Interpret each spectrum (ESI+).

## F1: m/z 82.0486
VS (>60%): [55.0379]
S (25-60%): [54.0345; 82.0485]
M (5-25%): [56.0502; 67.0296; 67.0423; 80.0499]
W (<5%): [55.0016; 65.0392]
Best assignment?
Precursor loses HCN to 55.0379. Formula: undetermined. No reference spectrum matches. It comes off at 9.8 min.

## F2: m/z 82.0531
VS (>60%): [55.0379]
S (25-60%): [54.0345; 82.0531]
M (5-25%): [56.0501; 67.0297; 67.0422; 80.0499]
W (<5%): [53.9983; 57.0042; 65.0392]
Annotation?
Fragments with one fitting formula: 67.0297 C3H3N2+, 54.0345 C3H4N+. Formula: undetermined. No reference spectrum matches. It comes off at 9.9 min.

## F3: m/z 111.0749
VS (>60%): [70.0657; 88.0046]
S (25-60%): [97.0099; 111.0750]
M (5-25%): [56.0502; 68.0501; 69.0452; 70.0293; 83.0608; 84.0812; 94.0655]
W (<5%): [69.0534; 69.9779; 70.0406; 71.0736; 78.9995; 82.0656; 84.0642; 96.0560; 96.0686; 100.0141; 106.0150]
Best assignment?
Formula: undetermined. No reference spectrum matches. It comes off at 9.7 min.

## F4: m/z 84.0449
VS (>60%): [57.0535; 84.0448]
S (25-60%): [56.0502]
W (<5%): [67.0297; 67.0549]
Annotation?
Precursor loses CO to 56.0502. Best ion formula, uncertain: C4H6NO+. The call may need more than this one scan. It comes off at 9.7 min.

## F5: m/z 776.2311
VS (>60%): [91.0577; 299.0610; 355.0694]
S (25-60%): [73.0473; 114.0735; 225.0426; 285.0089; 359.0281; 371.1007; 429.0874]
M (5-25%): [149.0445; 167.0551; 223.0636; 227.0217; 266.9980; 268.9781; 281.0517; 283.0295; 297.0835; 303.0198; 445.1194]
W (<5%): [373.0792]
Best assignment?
Likely siloxane background ion. It comes off at 9.8 min.

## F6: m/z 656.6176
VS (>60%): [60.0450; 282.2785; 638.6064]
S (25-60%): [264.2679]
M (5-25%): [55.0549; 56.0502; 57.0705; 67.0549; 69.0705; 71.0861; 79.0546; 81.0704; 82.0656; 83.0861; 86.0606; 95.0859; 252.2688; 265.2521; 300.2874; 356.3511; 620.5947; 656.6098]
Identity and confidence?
Precursor loses H2O to 638.6064. A weak lead: Cer 40:0;O4, C40H81NO5, [M+H]+. It comes off at 9.9 min.

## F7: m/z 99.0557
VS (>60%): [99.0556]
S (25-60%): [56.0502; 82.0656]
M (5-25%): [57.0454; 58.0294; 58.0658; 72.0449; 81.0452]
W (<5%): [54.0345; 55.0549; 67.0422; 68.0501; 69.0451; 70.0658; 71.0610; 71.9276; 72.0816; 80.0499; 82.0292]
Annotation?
Precursor loses H2O to 81.0452, HCN to 72.0449, C2H2O to 57.0454, HNCO to 56.0502. Ion C4H7N2O+, likely [M+H]+ of C4H6N2O; structure open. It comes off at 9.8 min.

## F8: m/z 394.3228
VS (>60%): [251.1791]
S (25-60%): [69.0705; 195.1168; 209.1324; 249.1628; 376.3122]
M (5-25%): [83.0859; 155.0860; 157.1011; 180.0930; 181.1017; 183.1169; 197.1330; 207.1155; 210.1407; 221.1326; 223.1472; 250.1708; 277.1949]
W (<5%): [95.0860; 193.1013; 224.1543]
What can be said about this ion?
Precursor loses H2O to 376.3122. Fragments with one fitting formula: 157.1011 C12H13+, 155.0860 C12H11+, 83.0859 C6H11+, 69.0705 C5H9+. Tentative formulas, best first: C26H40N3+, score 0.09. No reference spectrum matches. It comes off at 9.7 min.

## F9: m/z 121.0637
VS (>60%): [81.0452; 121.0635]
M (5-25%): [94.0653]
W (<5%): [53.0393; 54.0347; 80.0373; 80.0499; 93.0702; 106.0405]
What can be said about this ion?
Fragments with one fitting formula: 81.0452 C4H5N2+. Formula: undetermined. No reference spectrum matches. It comes off at 9.7 min.

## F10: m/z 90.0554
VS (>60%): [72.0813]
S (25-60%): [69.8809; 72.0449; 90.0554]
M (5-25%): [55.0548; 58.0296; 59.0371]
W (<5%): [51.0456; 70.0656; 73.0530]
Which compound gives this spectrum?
Precursor loses H2O to 72.0449. The ion is C3H8NO2+. This scan alone may not settle the call. Much of the strong signal is not assigned to this ion. It comes off at 9.7 min.

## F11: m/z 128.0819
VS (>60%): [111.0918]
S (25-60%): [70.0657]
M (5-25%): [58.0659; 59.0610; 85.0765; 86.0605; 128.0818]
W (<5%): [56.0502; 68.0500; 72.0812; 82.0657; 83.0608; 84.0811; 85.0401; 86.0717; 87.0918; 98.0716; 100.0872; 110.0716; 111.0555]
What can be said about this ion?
Precursor loses HNCO to 85.0765. Main product ions: 85.0765 C4H9N2+, 70.0657 C4H8N+, 58.0659 C3H8N+. Best ion formula, uncertain: C5H10N3O+. Much of the strong signal is not assigned to this ion. It comes off at 9.9 min.

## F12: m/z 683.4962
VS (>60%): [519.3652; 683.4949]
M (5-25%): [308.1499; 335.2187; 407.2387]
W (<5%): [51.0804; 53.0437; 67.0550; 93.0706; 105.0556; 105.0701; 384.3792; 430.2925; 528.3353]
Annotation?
Tentative formulas, best first: C36H67N4O8+, score 0.10. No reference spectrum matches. It comes off at 9.7 min.

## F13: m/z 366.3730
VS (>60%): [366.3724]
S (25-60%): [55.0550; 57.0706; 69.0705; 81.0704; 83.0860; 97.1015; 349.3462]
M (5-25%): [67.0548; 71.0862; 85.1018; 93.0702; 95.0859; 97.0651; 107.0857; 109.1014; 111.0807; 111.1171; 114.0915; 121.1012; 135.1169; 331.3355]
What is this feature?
Precursor loses NH3 to 349.3462, H2O + NH3 to 331.3355. Ion C24H48NO+, likely [M+H]+ of C24H47NO; structure open. Class: Fatty Acyls. It comes off at 9.7 min.

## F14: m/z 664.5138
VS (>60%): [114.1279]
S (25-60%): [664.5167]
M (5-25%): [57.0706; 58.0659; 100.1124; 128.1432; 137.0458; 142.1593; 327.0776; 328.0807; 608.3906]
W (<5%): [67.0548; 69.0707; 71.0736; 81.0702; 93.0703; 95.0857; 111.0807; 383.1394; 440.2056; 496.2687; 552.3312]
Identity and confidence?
Fragments: 128.1432 C8H18N+, 114.1279 C7H16N+, 100.1124 C6H14N+. Best ion formula, uncertain: C39H70NO7+. It comes off at 9.8 min.

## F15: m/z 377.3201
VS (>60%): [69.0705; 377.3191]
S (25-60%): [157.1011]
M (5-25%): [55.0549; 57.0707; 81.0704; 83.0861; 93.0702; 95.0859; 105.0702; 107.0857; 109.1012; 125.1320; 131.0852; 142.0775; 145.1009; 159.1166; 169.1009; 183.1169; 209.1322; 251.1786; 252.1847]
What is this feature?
Fragments: 157.1011 C12H13+, 69.0705 C5H9+. Ion C28H41+, likely [M+H-2H2O]+ of C28H44O2; structure open. Class: Steroids and steroid derivatives. It comes off at 9.7 min.
Ranked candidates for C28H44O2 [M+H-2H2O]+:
- 0.11 5,6-Epoxyergosterol, CC(C)C(C)C=CC(C)C1CCC2C3=CC4OC45CC(O)CCC5(C)C3CCC21C
- 0.04 CC(C)C(C)C=CC(C)C1CCC2C3=CCC4(O)CC(O)CCC4(C)C3=CCC21C (in silico)
- 0.04 CC(C)C(C)C=CC(C)C1CCC2C3=CC(O)C4=CC(O)CCC4(C)C3CCC21C (in silico)
- 0.81 none of these

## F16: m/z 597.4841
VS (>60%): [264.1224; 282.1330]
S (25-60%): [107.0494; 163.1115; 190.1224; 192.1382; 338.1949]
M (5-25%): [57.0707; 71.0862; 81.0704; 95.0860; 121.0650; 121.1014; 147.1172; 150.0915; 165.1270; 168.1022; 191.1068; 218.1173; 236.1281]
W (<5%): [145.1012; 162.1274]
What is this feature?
Fragments with one fitting formula: 150.0915 C9H12NO+, 121.0650 C8H9O+, 107.0494 C7H7O+, 71.0862 C5H11+, 57.0707 C4H9+. Tentative formulas, best first: C34H65N2O6+, score 0.40. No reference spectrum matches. It comes off at 9.6 min.

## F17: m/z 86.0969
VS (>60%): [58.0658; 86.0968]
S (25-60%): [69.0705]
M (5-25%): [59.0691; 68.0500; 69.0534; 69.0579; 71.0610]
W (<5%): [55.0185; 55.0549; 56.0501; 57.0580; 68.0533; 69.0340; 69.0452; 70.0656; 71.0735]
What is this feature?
Precursor loses NH3 to 69.0705, C2H4 to 58.0658. Ion C5H12N+, likely [M+H]+ of C5H11N; structure open. It comes off at 9.6 min.
Ranked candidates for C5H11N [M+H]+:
- 0.06 pentan-3-imine, CCC(=N)CC
- 0.04 pentan-2-imine, CCCC(C)=N
- 0.90 none of these

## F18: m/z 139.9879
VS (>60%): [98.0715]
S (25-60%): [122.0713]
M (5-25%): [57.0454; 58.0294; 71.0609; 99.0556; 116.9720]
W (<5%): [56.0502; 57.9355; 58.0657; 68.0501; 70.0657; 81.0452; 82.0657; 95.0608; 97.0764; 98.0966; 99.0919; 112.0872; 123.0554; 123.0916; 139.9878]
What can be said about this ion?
Formula: undetermined. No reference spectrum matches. It comes off at 9.8 min.

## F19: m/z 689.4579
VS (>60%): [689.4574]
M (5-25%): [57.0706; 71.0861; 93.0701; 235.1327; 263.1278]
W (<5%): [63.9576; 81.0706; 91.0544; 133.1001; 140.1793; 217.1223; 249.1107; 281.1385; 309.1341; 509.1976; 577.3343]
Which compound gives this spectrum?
Fragments with one fitting formula: 93.0701 C7H9+, 91.0544 C7H7+, 81.0706 C6H9+, 71.0861 C5H11+, 57.0706 C4H9+. Tentative formulas, best first: C38H66NaO9+, score 0.24. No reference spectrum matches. It comes off at 9.8 min.

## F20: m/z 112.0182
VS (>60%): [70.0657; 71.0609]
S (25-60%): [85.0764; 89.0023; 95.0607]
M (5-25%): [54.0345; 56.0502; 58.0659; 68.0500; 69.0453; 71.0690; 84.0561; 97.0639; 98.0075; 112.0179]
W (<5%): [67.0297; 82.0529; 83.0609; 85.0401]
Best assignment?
Formula: undetermined. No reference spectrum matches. It comes off at 9.9 min.

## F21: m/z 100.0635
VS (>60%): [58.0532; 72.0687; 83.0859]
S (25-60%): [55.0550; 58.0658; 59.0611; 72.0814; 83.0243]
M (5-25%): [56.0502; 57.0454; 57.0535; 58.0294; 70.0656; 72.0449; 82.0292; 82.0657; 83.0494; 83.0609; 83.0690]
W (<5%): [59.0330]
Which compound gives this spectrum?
Precursor loses CO to 72.0687, C2H2O to 58.0532. Fragments with one fitting formula: 83.0609 C4H7N2+, 59.0611 C2H7N2+, 58.0658 C3H8N+, 56.0502 C3H6N+, 55.0550 C4H7+. Formula: undetermined. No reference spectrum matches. It comes off at 9.6 min.

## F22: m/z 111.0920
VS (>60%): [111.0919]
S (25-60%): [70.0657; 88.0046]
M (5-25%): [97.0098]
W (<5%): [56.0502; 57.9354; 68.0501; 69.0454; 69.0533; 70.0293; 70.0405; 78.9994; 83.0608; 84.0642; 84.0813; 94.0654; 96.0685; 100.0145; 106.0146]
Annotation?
Precursor loses C2H4 to 83.0608. The ion is C6H11N2+. It comes off at 9.7 min.

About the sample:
Mass spectrometer: Q Exactive Plus
Preparation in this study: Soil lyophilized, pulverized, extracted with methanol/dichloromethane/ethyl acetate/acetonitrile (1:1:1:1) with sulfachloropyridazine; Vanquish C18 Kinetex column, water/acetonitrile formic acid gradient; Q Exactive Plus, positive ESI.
Sample: method: C18 reverse phase, positive mode, Q Exactive Plus; extract: methanol/dichloromethane/ethyl acetate/acetonitrile 1:1:1:1; setting: city: Ladera Ranch; state: CA; material: backyard soil
Project: Universtiy of Oklahoma USA soils 2019
Keywords: soil, citizen science
